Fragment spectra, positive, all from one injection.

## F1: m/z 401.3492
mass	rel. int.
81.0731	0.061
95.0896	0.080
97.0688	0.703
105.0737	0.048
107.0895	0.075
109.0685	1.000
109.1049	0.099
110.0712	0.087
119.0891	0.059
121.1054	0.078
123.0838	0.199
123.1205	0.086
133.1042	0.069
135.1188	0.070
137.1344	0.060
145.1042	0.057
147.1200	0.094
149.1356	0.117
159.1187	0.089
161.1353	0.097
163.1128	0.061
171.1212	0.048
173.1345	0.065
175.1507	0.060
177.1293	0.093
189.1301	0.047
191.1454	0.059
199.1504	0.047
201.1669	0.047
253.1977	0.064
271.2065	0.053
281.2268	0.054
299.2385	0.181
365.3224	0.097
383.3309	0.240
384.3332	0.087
By mass alone: 159.1187 C12H15+, 137.1344 C10H17+, 135.1188 C10H15+. Observed at 8.2 min.

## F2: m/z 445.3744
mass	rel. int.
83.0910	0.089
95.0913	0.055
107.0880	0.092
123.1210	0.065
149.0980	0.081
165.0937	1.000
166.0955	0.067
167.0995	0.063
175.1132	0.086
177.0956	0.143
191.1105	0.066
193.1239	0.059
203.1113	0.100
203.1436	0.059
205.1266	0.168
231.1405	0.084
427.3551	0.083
Best ion formula, uncertain: C29H49O3+. This scan alone may not settle the call. Much of the strong signal is not assigned to this ion. Observed at 8.4 min.

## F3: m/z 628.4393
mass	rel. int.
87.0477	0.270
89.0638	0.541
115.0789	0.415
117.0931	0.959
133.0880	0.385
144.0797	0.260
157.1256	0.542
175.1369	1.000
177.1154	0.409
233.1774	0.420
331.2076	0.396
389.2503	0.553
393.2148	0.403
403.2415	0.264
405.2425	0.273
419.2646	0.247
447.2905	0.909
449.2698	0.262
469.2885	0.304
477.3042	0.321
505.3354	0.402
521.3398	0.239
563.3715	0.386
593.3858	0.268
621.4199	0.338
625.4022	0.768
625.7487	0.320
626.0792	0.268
Likely siloxane background ion. This scan alone may not settle the call. Observed at 9.0 min.

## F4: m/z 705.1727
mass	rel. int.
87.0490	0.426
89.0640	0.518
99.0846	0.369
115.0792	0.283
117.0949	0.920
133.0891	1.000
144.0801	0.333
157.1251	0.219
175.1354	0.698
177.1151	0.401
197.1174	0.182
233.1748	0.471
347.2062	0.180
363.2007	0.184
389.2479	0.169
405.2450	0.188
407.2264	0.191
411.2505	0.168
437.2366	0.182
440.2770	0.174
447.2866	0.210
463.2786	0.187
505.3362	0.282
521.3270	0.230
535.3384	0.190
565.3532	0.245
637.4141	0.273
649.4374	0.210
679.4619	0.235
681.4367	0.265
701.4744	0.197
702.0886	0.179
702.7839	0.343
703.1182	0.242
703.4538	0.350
Tentative formulas, best first: C27H31F2N4O16+ (53% of fragment height). If right, neutral C27H30F2N4O16, [M+H]+. Under C27H31F2N4O16+: assigned ions: 197.1174 C11H17O3+, 133.0891 C4H10FN4+. Observed at 9.1 min.

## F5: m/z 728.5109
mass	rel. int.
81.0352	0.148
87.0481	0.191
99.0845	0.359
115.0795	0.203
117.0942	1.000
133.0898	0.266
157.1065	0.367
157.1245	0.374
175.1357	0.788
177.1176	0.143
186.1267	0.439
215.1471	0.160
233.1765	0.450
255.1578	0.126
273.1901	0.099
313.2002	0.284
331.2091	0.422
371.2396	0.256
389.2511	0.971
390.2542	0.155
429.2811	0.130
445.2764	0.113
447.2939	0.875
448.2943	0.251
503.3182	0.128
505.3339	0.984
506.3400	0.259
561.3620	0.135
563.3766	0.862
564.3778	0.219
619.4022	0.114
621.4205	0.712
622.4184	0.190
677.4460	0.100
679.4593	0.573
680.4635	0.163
By mass alone: 157.1245 C9H17O2+, 81.0352 C5H5O+. Observed at 9.2 min.

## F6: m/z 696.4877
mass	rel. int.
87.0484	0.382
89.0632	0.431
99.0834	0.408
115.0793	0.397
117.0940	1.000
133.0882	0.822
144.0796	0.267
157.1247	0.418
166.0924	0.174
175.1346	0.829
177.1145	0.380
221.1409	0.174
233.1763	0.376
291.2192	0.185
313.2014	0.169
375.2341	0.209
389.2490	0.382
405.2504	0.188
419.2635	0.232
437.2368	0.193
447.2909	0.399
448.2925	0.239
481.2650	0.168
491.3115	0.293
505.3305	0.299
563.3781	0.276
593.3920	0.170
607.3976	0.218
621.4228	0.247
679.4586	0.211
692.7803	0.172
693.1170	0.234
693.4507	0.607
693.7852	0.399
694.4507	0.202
Precursor loses NH3 to 679.4586. By mass alone: 157.1247 C9H17O2+. Observed at 9.3 min.

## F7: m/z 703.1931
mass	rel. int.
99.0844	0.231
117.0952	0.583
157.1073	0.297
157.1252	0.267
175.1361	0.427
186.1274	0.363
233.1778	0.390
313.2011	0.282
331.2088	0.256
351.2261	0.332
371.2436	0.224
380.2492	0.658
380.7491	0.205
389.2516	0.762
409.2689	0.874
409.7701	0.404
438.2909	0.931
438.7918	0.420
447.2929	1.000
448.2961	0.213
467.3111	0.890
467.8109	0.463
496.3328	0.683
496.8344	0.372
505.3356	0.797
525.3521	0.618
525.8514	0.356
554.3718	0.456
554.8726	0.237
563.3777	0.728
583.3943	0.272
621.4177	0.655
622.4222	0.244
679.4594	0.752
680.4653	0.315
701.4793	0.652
Unassigned. Observed at 11.4 min.

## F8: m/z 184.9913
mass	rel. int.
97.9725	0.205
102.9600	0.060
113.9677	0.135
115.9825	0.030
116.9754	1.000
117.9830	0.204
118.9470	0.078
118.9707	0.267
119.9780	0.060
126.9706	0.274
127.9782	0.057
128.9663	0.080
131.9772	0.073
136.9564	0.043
Likely inorganic or metal-containing ion. Observed at 12.4 min.

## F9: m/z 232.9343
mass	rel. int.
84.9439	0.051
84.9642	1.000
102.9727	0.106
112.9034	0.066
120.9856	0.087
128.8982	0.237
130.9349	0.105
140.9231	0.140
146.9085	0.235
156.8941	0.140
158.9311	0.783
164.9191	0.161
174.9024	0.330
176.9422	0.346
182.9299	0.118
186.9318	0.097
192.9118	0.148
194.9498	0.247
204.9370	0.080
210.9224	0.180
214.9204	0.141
Likely inorganic or metal-containing ion. Observed at 12.5 min.

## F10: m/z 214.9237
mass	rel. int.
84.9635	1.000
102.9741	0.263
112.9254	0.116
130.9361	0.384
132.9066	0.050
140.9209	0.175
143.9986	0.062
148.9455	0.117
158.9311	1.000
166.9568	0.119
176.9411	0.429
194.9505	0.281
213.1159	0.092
Likely inorganic or metal-containing ion. Observed at 12.5 min.

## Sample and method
Sample origin: Mus musculus
MS platform: impact
Sample: infection phase: post; method: LC-MS C18 positive ESI, maXis Impact; extract: 50% methanol; material: feces; treatment: Trypanosoma cruzi infection (CL+Luc); health: Chagas disease (infected); time: day 64 post-infection; latitude and longitude as deposited: 32.84 N, 117.26 W
